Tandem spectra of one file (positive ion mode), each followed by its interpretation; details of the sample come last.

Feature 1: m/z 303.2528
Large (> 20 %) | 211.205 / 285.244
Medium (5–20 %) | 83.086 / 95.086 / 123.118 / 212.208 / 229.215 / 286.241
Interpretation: A weak lead: MG 14:0, C17H34O4, [M+H]+. Confidence 0.53. Elutes at 6.5 min.
Peak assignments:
83.086 = C6H11+
95.086 = C7H11+
211.205 = C14H27O+ loss of C3H8O3
229.215 = C14H29O2+ loss of C3H6O2
285.244 = C17H33O3+ loss of H2O

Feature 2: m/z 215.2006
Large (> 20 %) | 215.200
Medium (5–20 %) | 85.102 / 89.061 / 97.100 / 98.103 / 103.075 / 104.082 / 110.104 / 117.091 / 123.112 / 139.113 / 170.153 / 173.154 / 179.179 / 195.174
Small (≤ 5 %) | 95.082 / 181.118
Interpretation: C13H27O2+; most likely C13H26O2 as [M+H]+. No structure assigned. Confidence 0.90. Elutes at 6.5 min.
Candidates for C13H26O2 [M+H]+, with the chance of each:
0.21 Undecyl acetate, CCCCCCCCCCCOC(C)=O
0.07 Methyl laurate, CCCCCCCCCCCC(=O)OC
0.03 Propyl decanoate, CCCCCCCCCC(=O)OCCC
0.69 not listed
Peak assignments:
85.102 = C6H13+ loss of C7H14O2
97.100 = C7H13+ loss of C6H14O2
103.075 = C5H11O2+ loss of C8H16
117.091 = C6H13O2+ loss of C7H14
173.154 = C10H21O2+ loss of C3H6
179.179 = C13H23+ loss of 2 H2O
215.200 = precursor

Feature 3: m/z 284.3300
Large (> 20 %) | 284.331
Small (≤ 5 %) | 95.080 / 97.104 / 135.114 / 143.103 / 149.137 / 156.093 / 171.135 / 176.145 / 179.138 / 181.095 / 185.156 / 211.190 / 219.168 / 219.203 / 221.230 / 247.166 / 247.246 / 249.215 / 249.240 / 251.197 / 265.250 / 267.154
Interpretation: Tentative composition C19H42N+. This scan alone may not settle the call. Elutes at 6.6 min.

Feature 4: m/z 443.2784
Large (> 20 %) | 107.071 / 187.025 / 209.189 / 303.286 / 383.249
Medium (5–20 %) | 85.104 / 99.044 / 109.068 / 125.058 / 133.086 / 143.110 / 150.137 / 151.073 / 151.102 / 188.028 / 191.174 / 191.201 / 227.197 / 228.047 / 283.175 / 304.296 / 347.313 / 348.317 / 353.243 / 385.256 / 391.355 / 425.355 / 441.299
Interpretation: By mass alone: 107.071 C4H11O3+. Formula: undetermined. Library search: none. Elutes at 6.6 min.

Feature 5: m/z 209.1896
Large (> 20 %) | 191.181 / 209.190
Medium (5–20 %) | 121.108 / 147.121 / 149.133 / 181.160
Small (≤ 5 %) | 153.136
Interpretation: The ion is C14H25O+. This scan alone may not settle the call. Elutes at 6.6 min.

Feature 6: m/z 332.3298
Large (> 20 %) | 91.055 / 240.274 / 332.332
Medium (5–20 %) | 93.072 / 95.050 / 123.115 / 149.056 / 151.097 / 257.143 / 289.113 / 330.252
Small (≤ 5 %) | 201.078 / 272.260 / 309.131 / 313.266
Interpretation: The ion is C23H42N+. Elutes at 6.6 min.

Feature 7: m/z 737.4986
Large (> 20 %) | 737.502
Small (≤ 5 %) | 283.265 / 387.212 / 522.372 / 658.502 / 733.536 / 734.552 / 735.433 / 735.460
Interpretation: Tentative composition C36H74NaO13+. This ion alone may not settle the call. Elutes at 6.6 min.

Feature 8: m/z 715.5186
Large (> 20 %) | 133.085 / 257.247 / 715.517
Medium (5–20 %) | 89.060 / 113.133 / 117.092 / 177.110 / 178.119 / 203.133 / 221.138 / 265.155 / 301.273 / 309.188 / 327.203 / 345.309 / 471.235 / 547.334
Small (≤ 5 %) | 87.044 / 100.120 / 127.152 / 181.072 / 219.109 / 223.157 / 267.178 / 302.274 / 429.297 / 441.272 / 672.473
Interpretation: Tentatively CCCCCCCCCCCCOCCOCCOCCOCCOCCOCCOCCOCCOCCOCCOCCOCCO or a related isomer (C36H74O13, [M+H]+). Elutes at 6.6 min.

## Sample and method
Organism or sample type: Homo sapiens
Mass spectrometer: maXis
Preparation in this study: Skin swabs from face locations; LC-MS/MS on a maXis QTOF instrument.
Time: day 1, 24 hours after first use
Material: facial skin swab
Treatment: Colgate facial cleanser
Study: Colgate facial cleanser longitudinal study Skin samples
